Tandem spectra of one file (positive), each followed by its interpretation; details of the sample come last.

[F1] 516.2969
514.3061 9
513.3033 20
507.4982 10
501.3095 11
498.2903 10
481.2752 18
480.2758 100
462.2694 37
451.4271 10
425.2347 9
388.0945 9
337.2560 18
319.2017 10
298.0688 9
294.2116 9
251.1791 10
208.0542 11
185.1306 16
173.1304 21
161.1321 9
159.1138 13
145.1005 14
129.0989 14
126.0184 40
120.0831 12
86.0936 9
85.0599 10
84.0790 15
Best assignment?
C26H46NO7S+; most likely C26H45NO7S as [M+H]+. No structure assigned. Class: Steroids and steroid derivatives. A better scan would help confirm this. Confidence 0.71. RT 249 s.
Ranked candidates for C26H45NO7S [M+H]+: taurohyocholic acid, CC(CCC(=O)NCCS(=O)(=O)O)C1CCC2C3C(O)C(O)C4CC(O)CCC4(C)C3CCC12C 13% | CC(CCC(=O)NCCS(=O)(=O)O)C1CCC2C3(O)CCC4CC(O)CCC4(C)C3CC(O)C12C 7% | CC(CCC(=O)NCCS(=O)(=O)O)C1CCC2C3C(O)CC4CC(O)CCC4(C)C3(O)CCC12C 3% | none of these 77%
Peaks: 480.2758 C26H42NO5S+ | 425.2347 C23H37O5S+ | 337.2560 C17H37O6+ | 251.1791 C19H23+ | 208.0542 C11H12O2S+• | 185.1306 C14H17+ | 161.1321 C12H17+ | 145.1005 C11H13+ | 126.0184 C5H4NO3+ | 120.0831 C5H14NS+

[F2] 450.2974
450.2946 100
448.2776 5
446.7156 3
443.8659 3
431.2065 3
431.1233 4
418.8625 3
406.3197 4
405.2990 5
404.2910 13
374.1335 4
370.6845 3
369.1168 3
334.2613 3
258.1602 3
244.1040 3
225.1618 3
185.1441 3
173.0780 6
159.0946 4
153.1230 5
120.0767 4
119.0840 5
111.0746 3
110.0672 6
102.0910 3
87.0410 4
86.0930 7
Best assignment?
Ion formula probably C24H40N3O5+. A better scan would help confirm this. RT 253 s.

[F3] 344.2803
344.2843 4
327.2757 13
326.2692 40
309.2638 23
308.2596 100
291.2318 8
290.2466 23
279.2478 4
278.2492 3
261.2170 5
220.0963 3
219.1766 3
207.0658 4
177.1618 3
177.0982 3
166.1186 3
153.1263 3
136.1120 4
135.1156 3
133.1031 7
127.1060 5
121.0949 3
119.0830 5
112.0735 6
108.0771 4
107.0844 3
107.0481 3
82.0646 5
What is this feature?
Composition C19H38NO4+; not identified further. A better scan would help confirm this. RT 253 s.

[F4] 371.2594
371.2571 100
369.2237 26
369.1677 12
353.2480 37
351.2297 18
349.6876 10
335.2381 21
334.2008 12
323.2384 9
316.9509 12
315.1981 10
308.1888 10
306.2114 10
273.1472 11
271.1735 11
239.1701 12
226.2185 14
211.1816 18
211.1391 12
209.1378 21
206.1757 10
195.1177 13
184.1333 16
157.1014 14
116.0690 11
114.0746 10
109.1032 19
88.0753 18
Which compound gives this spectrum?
Composition C24H35O3+; not identified further. A better scan would help confirm this. RT 260 s.

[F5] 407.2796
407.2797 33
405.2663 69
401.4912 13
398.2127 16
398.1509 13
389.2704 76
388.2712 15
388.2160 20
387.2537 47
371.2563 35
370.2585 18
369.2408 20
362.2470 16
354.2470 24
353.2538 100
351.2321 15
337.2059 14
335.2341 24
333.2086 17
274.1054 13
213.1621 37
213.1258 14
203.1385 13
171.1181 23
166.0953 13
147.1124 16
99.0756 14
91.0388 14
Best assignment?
Ion formula probably C24H39O5+. RT 261 s.

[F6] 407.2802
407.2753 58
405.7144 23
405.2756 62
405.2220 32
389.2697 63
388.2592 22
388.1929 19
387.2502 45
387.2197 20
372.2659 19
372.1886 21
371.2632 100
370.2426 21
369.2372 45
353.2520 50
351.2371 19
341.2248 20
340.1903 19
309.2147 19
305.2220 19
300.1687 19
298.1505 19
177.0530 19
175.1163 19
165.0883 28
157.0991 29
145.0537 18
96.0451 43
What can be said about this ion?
Composition C24H39O5+; not identified further. A better scan would help confirm this. Much of the strong signal is not assigned to this ion. RT 264 s.

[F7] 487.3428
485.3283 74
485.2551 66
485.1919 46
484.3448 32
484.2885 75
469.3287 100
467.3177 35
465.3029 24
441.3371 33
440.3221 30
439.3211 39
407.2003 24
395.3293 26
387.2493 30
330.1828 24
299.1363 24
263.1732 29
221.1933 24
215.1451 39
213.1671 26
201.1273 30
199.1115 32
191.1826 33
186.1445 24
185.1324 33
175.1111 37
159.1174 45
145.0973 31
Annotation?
Ion formula probably C30H47O5+. RT 266 s.

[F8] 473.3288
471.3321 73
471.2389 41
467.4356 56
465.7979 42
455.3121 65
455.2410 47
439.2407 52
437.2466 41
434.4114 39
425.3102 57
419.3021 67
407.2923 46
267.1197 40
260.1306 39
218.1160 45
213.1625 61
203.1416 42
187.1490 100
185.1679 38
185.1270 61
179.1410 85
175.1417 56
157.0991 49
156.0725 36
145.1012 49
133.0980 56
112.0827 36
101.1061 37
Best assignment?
Ion formula probably C29H45O5+. A better scan would help confirm this. RT 267 s.

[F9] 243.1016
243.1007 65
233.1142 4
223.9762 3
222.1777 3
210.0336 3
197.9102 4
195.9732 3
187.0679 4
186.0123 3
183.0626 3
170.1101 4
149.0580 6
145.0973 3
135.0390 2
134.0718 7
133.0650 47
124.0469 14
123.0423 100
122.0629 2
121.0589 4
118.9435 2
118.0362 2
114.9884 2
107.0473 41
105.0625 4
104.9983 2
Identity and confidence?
Composition C15H15O3+; not identified further. A better scan would help confirm this. Much of the strong signal is not assigned to this ion. RT 268 s.

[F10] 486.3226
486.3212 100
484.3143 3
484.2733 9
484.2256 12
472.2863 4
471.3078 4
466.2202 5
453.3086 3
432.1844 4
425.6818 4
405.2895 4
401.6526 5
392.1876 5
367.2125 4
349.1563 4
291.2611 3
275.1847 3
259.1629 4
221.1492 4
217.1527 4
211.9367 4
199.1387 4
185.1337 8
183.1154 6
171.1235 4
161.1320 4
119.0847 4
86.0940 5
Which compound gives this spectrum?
Ion formula probably C29H44NO5+. A better scan would help confirm this. RT 270 s.

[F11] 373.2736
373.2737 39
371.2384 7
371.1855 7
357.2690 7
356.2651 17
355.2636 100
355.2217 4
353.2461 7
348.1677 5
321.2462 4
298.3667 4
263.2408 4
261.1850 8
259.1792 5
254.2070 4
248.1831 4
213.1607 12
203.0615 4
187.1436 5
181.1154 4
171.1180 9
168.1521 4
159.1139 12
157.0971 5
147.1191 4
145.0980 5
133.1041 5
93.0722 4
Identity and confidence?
C24H37O3+; most likely C24H36O3 as [M+H]+. No structure assigned. RT 271 s.

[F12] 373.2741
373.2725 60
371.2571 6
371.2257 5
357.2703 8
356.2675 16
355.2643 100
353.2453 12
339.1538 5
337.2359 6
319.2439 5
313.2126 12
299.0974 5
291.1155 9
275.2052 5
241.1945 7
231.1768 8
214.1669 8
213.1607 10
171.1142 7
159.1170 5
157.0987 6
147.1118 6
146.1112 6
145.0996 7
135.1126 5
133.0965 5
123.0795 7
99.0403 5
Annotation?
Composition C24H37O3+; not identified further. RT 272 s.

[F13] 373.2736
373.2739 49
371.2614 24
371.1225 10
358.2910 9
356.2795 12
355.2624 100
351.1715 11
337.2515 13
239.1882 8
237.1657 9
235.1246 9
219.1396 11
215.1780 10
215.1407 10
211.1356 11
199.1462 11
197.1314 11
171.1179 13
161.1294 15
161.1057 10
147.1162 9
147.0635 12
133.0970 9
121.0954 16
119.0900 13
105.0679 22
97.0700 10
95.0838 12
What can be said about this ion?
Composition C24H37O3+; not identified further. RT 273 s.

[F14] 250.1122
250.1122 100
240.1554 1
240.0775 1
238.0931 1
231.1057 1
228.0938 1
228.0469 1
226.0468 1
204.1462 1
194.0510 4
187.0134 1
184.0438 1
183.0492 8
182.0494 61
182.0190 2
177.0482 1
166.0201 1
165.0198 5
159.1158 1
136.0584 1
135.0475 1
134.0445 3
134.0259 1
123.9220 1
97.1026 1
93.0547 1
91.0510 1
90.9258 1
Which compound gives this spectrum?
[M+H]+ of C11H15N5S; best candidate, uncertain: N-(3-methylbut-2-enyl)-2-methylsulfanyl-7H-purin-6-amine, CSc1nc(NCC=C(C)C)c2[nH]cnc2n1. A better scan would help confirm this. Confidence 0.54. RT 274 s.
Ranked candidates for C11H15N5S [M+H]+: N-(3-methylbut-2-enyl)-2-methylsulfanyl-7H-purin-6-amine, CSc1nc(NCC=C(C)C)c2[nH]cnc2n1 54% | none of these 46%
Peaks: 250.1122 precursor | 182.0494 C6H8N5S+ | 134.0445 C5H4N5+

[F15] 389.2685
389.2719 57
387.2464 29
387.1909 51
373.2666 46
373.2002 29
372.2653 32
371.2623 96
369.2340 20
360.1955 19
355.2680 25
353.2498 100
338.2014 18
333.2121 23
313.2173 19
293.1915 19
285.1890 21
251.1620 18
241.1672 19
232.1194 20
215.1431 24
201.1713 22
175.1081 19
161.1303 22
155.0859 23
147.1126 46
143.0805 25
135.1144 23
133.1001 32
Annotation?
Fragments with one fitting formula: 147.1126 C6H15N2O2+, 143.0805 C6H11N2O2+, 133.1001 C10H13+. No confident formula. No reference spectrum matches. RT 275 s.

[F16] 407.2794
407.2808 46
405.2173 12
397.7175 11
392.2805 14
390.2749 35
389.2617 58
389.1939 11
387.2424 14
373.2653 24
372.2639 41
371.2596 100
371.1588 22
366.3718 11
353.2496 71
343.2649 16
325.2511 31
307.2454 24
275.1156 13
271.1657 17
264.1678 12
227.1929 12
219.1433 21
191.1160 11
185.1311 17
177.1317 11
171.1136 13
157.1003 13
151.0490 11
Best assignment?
C24H39O5+; most likely C24H38O5 as [M+H]+. No structure assigned. RT 278 s.

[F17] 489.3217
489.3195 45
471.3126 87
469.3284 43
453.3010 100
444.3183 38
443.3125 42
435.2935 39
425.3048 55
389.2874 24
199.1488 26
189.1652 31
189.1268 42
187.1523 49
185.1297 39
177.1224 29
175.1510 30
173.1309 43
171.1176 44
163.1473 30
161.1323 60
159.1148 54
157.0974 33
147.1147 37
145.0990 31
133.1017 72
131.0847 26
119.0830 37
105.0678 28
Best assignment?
Composition C29H45O6+; not identified further. A better scan would help confirm this. RT 278 s.

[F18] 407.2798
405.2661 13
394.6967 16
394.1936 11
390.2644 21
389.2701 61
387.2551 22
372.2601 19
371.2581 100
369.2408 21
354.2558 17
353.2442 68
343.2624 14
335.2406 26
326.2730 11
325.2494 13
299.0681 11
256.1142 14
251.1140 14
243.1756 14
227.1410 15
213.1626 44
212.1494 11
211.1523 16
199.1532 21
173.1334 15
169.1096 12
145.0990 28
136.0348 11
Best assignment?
C24H39O5+; most likely C24H38O5 as [M+H]+. No structure assigned. RT 279 s.

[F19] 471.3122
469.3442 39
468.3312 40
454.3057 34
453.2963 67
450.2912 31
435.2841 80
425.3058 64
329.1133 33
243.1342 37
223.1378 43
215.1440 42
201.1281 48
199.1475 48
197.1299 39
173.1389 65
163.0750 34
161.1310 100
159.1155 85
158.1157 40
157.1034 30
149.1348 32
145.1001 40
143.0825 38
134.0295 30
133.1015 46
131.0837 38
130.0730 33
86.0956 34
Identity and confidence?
Precursor loses CH2O2 to 425.3058. Fragments with one fitting formula: 173.1389 C7H17N4O+, 161.1310 C12H17+, 159.1155 C12H15+, 145.1001 C11H13+, 86.0956 C5H12N+. Commonly read as 86.0956 (leucine or isoleucine immonium), though other structures fit. No confident formula. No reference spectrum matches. RT 280 s.

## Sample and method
Organism or sample type: Mus musculus
Acquired on: maXis
Preparation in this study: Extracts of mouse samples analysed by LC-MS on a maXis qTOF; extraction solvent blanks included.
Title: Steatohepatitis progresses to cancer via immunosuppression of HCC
Tags: HCC, NAFLD, NASH
Accession: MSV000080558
